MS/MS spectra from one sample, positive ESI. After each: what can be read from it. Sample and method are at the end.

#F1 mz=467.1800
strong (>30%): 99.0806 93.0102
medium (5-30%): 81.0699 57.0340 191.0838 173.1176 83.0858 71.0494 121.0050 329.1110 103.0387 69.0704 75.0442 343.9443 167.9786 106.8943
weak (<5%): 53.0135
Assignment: Fragments with one fitting formula: 173.1176 C9H17O3+, 103.0387 C4H7O3+, 99.0806 C6H11O+, 83.0858 C6H11+, 81.0699 C6H9+, 75.0442 C3H7O2+, 71.0494 C4H7O+, 69.0704 C5H9+, 57.0340 C3H5O+. Retention time: 3.6 min.

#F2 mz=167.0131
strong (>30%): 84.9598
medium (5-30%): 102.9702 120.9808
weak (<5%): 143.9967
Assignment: Reads as inorganic or metal-containing ion. Estimated probability 0.80. Retention time: 3.6 min.

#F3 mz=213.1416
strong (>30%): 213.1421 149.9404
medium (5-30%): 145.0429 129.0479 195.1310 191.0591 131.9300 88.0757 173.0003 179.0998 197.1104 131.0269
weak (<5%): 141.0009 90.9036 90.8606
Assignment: Mass differences fit H2O to 195.1310. Retention time: 3.6 min.

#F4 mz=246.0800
strong (>30%): 246.0792 [precursor]
medium (5-30%): 94.0651 [C6H8N+] 119.0606 [C7H7N2+] 153.0215 [C7H6ClN2+] 229.0527 [C13H10ClN2+] 87.0480
weak (<5%): 73.9671
Assignment: Tentative composition C13H13ClN3+. A better scan would help confirm this. Estimated probability 0.57. Retention time: 3.3 min.

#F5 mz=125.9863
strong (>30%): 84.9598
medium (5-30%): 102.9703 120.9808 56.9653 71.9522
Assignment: Reads as calcium adduct ion (CaC3H4NO2+). Estimated probability 0.65. Retention time: 3.5 min.

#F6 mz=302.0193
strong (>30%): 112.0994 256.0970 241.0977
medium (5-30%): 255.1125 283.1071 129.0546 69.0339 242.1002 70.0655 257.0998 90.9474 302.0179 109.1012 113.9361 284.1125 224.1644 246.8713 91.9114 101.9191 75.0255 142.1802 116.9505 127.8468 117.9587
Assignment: Fragments with one fitting formula: 70.0655 C4H8N+, 69.0339 C4H5O+. Retention time: 3.2 min.

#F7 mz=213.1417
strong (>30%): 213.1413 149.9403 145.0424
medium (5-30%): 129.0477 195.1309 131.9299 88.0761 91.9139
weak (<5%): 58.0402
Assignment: Mass differences fit H2O to 195.1309. Retention time: 3.1 min.

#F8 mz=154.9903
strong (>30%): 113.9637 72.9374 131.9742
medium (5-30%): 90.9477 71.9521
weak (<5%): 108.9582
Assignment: Reads as inorganic or metal-containing ion. Estimated probability 0.80. Retention time: 3.5 min.

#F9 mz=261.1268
strong (>30%): 158.1002 [C8H16NS+] 158.1172 [C8H16NO2+] 261.1272 [precursor] 244.1004 [C11H18NO3S+] 100.1119 [C6H14N+]
medium (5-30%): 162.0221 [C5H8NO3S+] 112.0394 [C5H6NO2+] 83.0857 [C6H11+] 175.0281 81.0701 [C6H9+] 116.0526 [C5H10NS+] 58.9953 [C2H3S+] 91.9091 130.0493 [C5H8NO3+] 229.2244 113.9272 151.8374 148.1590 68.9190
Assignment: [M+H]+ of C11H20N2O3S; a weak lead is 2-[(2-pentyl-1,3-thiazolidine-4-carbonyl)amino]acetic acid, CCCCCC1NC(C(=O)NCC(=O)O)CS1 or something close to it. Likely class: Carboxylic acids and derivatives. Estimated probability 0.63. Retention time: 3.3 min.
Structure candidates for C11H20N2O3S [M+H]+, most likely first: 63% 2-[(2-pentyl-1,3-thiazolidine-4-carbonyl)amino]acetic acid, CCCCCC1NC(C(=O)NCC(=O)O)CS1 | 37% none of these

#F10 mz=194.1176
strong (>30%): 194.1175 [precursor] 135.0439 [C8H7O2+]
medium (5-30%): 58.0656 [C3H8N+] 71.9521 130.9888
weak (<5%): 112.9784 107.0491 [C7H7O+] 136.0471 111.9681
Assignment: C11H16NO2+; most likely C11H16NO2 as [M]+. No structure assigned. Estimated probability 0.81. Retention time: 3.1 min.
Structure candidates for C11H16NO2 [M]+, most likely first: 48% (4-carboxyphenyl)methyl-trimethylazanium, C[N+](C)(C)Cc1ccc(C(=O)O)cc1 | 3% (3-carboxyphenyl)methyl-trimethylazanium, C[N+](C)(C)Cc1cccc(C(=O)O)c1 | 49% none of these

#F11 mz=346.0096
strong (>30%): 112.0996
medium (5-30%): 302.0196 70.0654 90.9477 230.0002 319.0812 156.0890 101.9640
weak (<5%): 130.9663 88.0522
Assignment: Mass differences fit CO2 to 302.0196. Fragments with one fitting formula: 70.0654 C4H8N+. Possible markers: 70.0654 (proline immonium). Retention time: 3.5 min.

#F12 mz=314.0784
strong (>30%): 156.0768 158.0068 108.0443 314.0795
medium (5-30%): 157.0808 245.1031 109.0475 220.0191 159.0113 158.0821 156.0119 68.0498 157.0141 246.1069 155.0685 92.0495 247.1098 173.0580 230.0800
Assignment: Fragments with one fitting formula: 156.0768 C6H10N3O2+, 108.0443 C6H6NO+, 92.0495 C6H6N+, 68.0498 C4H6N+. Retention time: 3.7 min.

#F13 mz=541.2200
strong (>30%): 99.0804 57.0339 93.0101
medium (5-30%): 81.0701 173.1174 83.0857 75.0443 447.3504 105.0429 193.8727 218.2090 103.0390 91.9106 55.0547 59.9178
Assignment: Formula candidates: C26H38O10P+ 0.40; C28H38KO8+ 0.09. Fragments with one fitting formula: 173.1174 C9H17O3+, 103.0390 C4H7O3+, 99.0804 C6H11O+, 83.0857 C6H11+, 81.0701 C6H9+, 75.0443 C3H7O2+, 57.0339 C3H5O+, 55.0547 C4H7+. Retention time: 3.5 min.

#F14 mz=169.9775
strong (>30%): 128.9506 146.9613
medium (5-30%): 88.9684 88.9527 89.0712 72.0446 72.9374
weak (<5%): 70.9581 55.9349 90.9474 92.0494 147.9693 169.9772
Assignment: Reads as inorganic or metal-containing ion. Estimated probability 0.80. Retention time: 3.2 min.

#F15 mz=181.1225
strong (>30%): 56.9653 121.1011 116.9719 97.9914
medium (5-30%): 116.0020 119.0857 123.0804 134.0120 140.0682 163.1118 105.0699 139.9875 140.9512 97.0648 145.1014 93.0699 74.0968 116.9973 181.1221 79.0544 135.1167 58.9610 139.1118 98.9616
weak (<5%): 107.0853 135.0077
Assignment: Composition C11H17O2+; not identified further. This ion alone may not settle the call. Some main peaks are unassigned, so the spectrum may be mixed. Retention time: 3.6 min.

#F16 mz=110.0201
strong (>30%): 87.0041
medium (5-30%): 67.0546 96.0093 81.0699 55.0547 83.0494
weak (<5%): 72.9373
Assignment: Reads as magnesium adduct ion (MgC2H4N3O+). A better scan would help confirm this. Estimated probability 0.90. Retention time: 3.5 min.

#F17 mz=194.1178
strong (>30%): 194.1175 [precursor] 135.0440 [C8H7O2+]
medium (5-30%): 71.9522 58.0656 [C3H8N+] 130.9890 112.9785
weak (<5%): 107.0491 [C7H7O+] 111.9683 136.0475
Assignment: C11H16NO2+; most likely C11H16NO2 as [M]+. No structure assigned. Estimated probability 0.81. Retention time: 3.6 min.
Structure candidates for C11H16NO2 [M]+, most likely first: 48% (4-carboxyphenyl)methyl-trimethylazanium, C[N+](C)(C)Cc1ccc(C(=O)O)cc1 | 3% (3-carboxyphenyl)methyl-trimethylazanium, C[N+](C)(C)Cc1cccc(C(=O)O)c1 | 49% none of these

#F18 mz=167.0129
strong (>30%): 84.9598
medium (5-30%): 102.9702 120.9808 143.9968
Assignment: Reads as inorganic or metal-containing ion. Estimated probability 0.80. Retention time: 3.1 min.

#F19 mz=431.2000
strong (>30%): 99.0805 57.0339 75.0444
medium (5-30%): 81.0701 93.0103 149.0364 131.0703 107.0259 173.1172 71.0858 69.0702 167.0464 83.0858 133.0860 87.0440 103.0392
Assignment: Fragments with one fitting formula: 173.1172 C9H17O3+, 133.0860 C6H13O3+, 131.0703 C6H11O3+, 103.0392 C4H7O3+, 99.0805 C6H11O+, 87.0440 C4H7O2+, 83.0858 C6H11+, 81.0701 C6H9+, 75.0444 C3H7O2+, 71.0858 C5H11+, 69.0702 C5H9+, 57.0339 C3H5O+. Retention time: 3.4 min.

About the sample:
Organism or sample type: Homo sapiens
MS platform: Q Exactive
Time: Visit1
Material: blood plasma
Method: C18 positive mode Q Exactive
Extract: methanol-water (4:1)
Clinical group: sleep deprivation
Sampling clock time: 11:15
Dataset: ONR Primary - Human-Plasma
MassIVE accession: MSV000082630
